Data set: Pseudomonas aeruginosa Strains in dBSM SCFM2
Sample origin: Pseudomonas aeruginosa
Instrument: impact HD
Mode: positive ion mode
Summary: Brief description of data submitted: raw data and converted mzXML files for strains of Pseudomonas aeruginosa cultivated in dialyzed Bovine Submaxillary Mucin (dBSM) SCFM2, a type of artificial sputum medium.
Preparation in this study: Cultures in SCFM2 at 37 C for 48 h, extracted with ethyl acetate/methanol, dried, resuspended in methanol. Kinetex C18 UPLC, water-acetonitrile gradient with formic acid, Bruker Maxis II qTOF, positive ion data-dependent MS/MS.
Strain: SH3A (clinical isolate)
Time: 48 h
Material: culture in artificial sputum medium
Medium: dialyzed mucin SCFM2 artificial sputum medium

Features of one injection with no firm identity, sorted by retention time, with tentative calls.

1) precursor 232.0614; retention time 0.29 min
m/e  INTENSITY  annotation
86.096  40  C5H12N+ loss of C2H3NaO4S
100.075  284  C5H10NO+ methylene-morpholinium
110.070  28
128.107  178  C7H14NO+ from *CCCN1CCOCC1
144.993  416  C3H6NaO3S+ loss of C4H9NO
171.094  20
184.065  18
232.061  1000  C7H15NNaO4S+ (precursor)
-> 3[N-Morpholino]propane sulfonic acid, O=S(=O)(O)CCCN1CCOCC1; C7H15NO4S, [M+Na]+. No standard was run. This scan alone may not settle the call.
Candidates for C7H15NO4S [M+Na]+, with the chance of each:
3[N-Morpholino]propane sulfonic acid, O=S(=O)(O)CCCN1CCOCC1 0.91
none of these 0.09

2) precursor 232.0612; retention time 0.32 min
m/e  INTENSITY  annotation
84.080  95  C5H10N+ loss of C2H5NaO4S
100.076  189  C5H10NO+ loss of C2H5NaO3S
110.072  76
128.107  238  C7H14NO+ loss of HNaO3S
133.032  61  C5H9O2S+ loss of C2H6NNaO2
144.994  314
150.064  74
210.081  54
232.062  1000  C7H15NNaO4S+ (precursor)
-> The ion is C7H15NNaO4S+. This scan alone may not settle the call.

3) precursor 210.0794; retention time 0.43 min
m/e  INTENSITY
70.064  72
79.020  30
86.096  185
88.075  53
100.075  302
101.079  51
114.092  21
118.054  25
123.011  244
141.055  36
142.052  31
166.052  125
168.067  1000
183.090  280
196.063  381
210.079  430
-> The ion is C7H16NO4S+.

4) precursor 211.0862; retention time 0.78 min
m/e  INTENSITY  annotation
88.076  23
98.097  22
100.075  58
123.012  100
166.053  35
168.068  861  C11H8N2+•
182.083  38
183.092  426  C12H11N2+ loss of CO
196.063  533  C12H8N2O+•
211.086  1000  C13H11N2O+ (precursor)
-> Likely Pyocyanin, C[n+]1c2ccccc2nc2c([O-])cccc21 or a close isomer (C13H10N2O, [M+H]+). Class: Diazanaphthalenes.
Candidates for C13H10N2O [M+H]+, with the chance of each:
Pyocyanin, C[n+]1c2ccccc2nc2c([O-])cccc21 0.44
none of these 0.56

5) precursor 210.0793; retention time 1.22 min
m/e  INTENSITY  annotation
61.010  71  C2H5S+ loss of C5H11NO4
85.983  62
88.075  86  C4H10NO+ loss of C3H6O3S
98.974  79  H3O4S+ loss of C7H13N
123.011  214  C3H7O3S+ loss of C4H9NO
128.107  148  C7H14NO+ loss of H2O3S
141.068  41
168.068  425  C5H14NO3S+ loss of C2H2O
179.062  86
183.091  199
210.079  1000  C7H16NO4S+ (precursor)
-> [M+H]+ of C7H15NO4S; a weak lead is 3[N-Morpholino]propane sulfonic acid, O=S(=O)(O)CCCN1CCOCC1 or something close to it. Class: Organic sulfonic acids and derivatives.
Candidates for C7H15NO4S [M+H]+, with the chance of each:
3[N-Morpholino]propane sulfonic acid, O=S(=O)(O)CCCN1CCOCC1 0.45
CC(=O)[N+](C)(C)CCCS(=O)(=O)[O-] (in silico) 0.07
CCN(CCCS(=O)(=O)O)C(C)=O (in silico) 0.04
none of these 0.44

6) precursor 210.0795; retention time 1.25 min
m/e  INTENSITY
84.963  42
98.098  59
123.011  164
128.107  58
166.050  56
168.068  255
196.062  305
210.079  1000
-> Probably not a sample metabolite as such: calcium adduct ion, CaC9H16NO2+.

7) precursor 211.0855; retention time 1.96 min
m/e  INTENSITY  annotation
84.960  93
110.057  53
142.058  47
168.068  516  C11H8N2+•
183.091  332  C12H11N2+ loss of CO
196.067  359
211.086  1000  C13H11N2O+ (precursor)
-> [M+H]+ of C13H10N2O; best candidate, uncertain: Pyocyanin, C[n+]1c2ccccc2nc2c([O-])cccc21. This scan alone may not settle the call.
Candidates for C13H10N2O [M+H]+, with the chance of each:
Pyocyanin, C[n+]1c2ccccc2nc2c([O-])cccc21 0.54
none of these 0.46

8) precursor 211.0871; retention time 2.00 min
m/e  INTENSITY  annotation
86.096  36
110.064  49
121.039  49  C6H5N2O+ loss of C7H6
168.068  846  C11H8N2+•
183.092  560  C12H11N2+ loss of CO
196.064  401
211.087  1000  C13H11N2O+ (precursor)
-> [M+H]+ of C13H10N2O; best candidate, uncertain: Pyocyanin, C[n+]1c2ccccc2nc2c([O-])cccc21.
Candidates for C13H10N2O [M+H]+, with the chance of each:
Pyocyanin, C[n+]1c2ccccc2nc2c([O-])cccc21 0.61
none of these 0.39

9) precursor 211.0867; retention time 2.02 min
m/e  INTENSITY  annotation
84.958  16
110.062  30
118.033  24
125.967  16
168.068  555  C11H8N2+•
183.091  306  C12H11N2+ loss of CO
196.065  270
211.086  1000  C13H11N2O+ (precursor)
-> [M+H]+ of C13H10N2O; best candidate, uncertain: Pyocyanin, C[n+]1c2ccccc2nc2c([O-])cccc21.
Candidates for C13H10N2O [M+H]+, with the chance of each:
Pyocyanin, C[n+]1c2ccccc2nc2c([O-])cccc21 0.61
none of these 0.39

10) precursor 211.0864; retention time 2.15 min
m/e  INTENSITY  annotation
91.056  14
166.066  14
168.069  643  C11H8N2+•
183.092  437  C12H11N2+ loss of CO
193.078  21
196.063  517  C12H8N2O+•
211.087  1000  C13H11N2O+ (precursor)
-> [M+H]+ of C13H10N2O; best candidate, uncertain: Pyocyanin, C[n+]1c2ccccc2nc2c([O-])cccc21. Class: Diazanaphthalenes.
Candidates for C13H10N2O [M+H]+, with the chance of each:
Pyocyanin, C[n+]1c2ccccc2nc2c([O-])cccc21 0.61
none of these 0.39

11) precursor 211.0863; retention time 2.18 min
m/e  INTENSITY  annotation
108.035  16
144.069  12
168.068  589  C11H8N2+•
183.091  346  C12H11N2+ loss of CO
196.063  445  C12H8N2O+•
211.086  1000  C13H11N2O+ (precursor)
-> [M+H]+ of C13H10N2O; best candidate, uncertain: Pyocyanin, C[n+]1c2ccccc2nc2c([O-])cccc21.
Candidates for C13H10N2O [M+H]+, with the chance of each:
Pyocyanin, C[n+]1c2ccccc2nc2c([O-])cccc21 0.61
none of these 0.39

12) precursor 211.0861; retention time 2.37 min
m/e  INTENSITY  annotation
56.965  21
91.056  31
118.052  22
130.948  25
168.068  549  C11H8N2+•
183.092  377  C12H11N2+ loss of CO
196.062  325  C12H8N2O+•
211.087  1000  C13H11N2O+ (precursor)
-> [M+H]+ of C13H10N2O; best candidate, uncertain: Pyocyanin, C[n+]1c2ccccc2nc2c([O-])cccc21.
Candidates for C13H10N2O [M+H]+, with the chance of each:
Pyocyanin, C[n+]1c2ccccc2nc2c([O-])cccc21 0.61
none of these 0.39

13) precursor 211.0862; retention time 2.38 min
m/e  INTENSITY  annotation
84.960  58
87.098  20
111.049  19
143.007  20
168.069  574  C11H8N2+•
183.092  469  C12H11N2+ loss of CO
196.062  370  C12H8N2O+•
211.087  1000  C13H11N2O+ (precursor)
-> [M+H]+ of C13H10N2O; best candidate, uncertain: Pyocyanin, C[n+]1c2ccccc2nc2c([O-])cccc21. Class: Diazanaphthalenes.
Candidates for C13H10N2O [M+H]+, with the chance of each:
Pyocyanin, C[n+]1c2ccccc2nc2c([O-])cccc21 0.61
none of these 0.39

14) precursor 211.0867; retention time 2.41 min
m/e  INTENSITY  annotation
86.095  28
123.119  28
143.062  47
168.068  839  C11H8N2+•
179.064  40
183.091  367  C12H11N2+ loss of CO
196.063  574  C12H8N2O+•
211.086  1000  C13H11N2O+ (precursor)
-> [M+H]+ of C13H10N2O; best candidate, uncertain: Pyocyanin, C[n+]1c2ccccc2nc2c([O-])cccc21. Class: Diazanaphthalenes.
Candidates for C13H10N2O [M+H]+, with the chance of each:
Pyocyanin, C[n+]1c2ccccc2nc2c([O-])cccc21 0.61
none of these 0.39

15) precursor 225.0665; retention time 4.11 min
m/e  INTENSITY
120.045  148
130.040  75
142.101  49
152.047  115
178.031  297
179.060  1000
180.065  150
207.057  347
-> Best ion formula, uncertain: C13H9N2O2+. This scan alone may not settle the call.

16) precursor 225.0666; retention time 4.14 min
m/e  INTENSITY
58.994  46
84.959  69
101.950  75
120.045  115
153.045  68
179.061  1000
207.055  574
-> Best ion formula, uncertain: C13H9N2O2+. This scan alone may not settle the call.

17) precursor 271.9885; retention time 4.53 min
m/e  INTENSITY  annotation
81.036  54
135.954  124
137.022  1000  C7H5O3+ loss of C4H3Cl2N
161.951  111  C5H2Cl2NO+ loss of C6H6O2
188.029  46
206.043  46
-> [M+H]+ of C11H7Cl2NO3; best candidate, uncertain: Pyoluteorin, O=C(c1cc(Cl)c(Cl)[nH]1)c1c(O)cccc1O.
Candidates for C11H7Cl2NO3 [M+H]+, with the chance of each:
Pyoluteorin, O=C(c1cc(Cl)c(Cl)[nH]1)c1c(O)cccc1O 0.62
none of these 0.38

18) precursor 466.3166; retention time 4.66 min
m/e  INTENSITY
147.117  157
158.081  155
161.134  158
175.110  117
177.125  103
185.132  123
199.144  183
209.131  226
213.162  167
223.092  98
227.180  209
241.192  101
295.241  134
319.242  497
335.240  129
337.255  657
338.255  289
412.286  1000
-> Likely formula C26H40O6 ([M+NH4]+, ion C26H44NO6+).

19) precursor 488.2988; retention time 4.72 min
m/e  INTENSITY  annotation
111.082  12
134.999  22
218.953  13
265.006  11
329.104  12
413.264  134  C24H38NaO4+ loss of C2H5NO2
439.921  25
470.288  113  C26H41NNaO5+ loss of H2O
488.297  1000  C26H43NNaO6+ (precursor)
-> [M+Na]+ of C26H43NO6; a weak lead is glycocholic acid, CC(CCC(=O)NCC(=O)O)C1CCC2C3C(O)CC4CC(O)CCC4(C)C3CC(O)C12C or something close to it.
Candidates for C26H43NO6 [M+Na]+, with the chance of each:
glycocholic acid, CC(CCC(=O)NCC(=O)O)C1CCC2C3C(O)CC4CC(O)CCC4(C)C3CC(O)C12C 0.29
CC(CCC(=O)NCC(=O)O)C1CCC2C3CC(O)C4CC(O)CCC4(C)C3CC(O)C12C 0.06
CC(CCC(=O)NCC(=O)O)C1CCC2C3(O)CCC4CC(O)CCC4(C)C3CC(O)C12C 0.05
none of these 0.60

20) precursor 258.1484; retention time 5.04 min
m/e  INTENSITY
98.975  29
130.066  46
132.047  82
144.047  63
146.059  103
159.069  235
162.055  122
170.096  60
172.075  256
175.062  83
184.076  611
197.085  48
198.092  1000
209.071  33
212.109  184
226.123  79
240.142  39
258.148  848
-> Ranked ion formulas (unconfirmed): C16H20NO2+, score 0.92. Top candidate: [M+H]+ of C16H19NO2. Under C16H20NO2+: fragments: 226.123 C15H16NO+, 198.092 C13H12NO+, 184.076 C12H10NO+, 172.075 C11H10NO+, 170.096 C12H12N+, 162.055 C9H8NO2+, 130.066 C9H8N+. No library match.

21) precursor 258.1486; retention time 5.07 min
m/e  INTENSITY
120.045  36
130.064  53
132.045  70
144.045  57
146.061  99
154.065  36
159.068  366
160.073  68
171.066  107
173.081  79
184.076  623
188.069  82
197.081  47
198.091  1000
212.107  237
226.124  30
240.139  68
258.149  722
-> Mass differences fit C2H6O to 212.107. Ranked ion formulas (unconfirmed): C16H20NO2+, score 0.95. Top candidate: [M+H]+ of C16H19NO2. Under C16H20NO2+: peaks explained: 212.107 C14H14NO+, 198.091 C13H12NO+, 184.076 C12H10NO+, 130.064 C9H8N+. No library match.

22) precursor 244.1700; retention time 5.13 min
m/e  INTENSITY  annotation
105.036  27
130.055  27
159.068  682  C10H9NO+•
172.077  187
186.086  68
244.169  1000  C16H22NO+ (precursor)
-> HHQ, CCCCCCCc1cc(=O)c2ccccc2[nH]1; C16H21NO, [M+H]+. No standard was run. Class: Quinolines and derivatives. This scan alone may not settle the call.
Candidates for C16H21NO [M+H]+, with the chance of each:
HHQ, CCCCCCCc1cc(=O)c2ccccc2[nH]1 0.92
none of these 0.08

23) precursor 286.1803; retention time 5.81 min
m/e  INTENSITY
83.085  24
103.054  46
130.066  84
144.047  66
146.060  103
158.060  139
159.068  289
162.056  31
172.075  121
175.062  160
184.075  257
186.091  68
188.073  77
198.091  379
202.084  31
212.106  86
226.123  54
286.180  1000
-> Fragments with one fitting formula: 103.054 C8H7+, 83.085 C6H11+. Formula: undetermined. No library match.

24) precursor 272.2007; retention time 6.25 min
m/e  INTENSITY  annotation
96.082  12
134.047  13
159.068  210  C10H9NO+•
172.074  102  C11H10NO+ loss of C7H16
175.062  42
186.054  51
188.069  25
272.200  1000  C18H26NO+ (precursor)
-> Likely formula C18H25NO ([M+H]+, ion C18H26NO+). This scan alone may not settle the call.
Candidates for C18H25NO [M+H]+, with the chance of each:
2-Nonylquinolin-4(1h)-One, CCCCCCCCCc1cc(=O)c2ccccc2[nH]1 0.21
none of these 0.79

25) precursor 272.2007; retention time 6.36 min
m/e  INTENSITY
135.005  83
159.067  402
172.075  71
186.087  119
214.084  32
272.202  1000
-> Ranked ion formulas (unconfirmed): C18H26NO+, score 0.44. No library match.
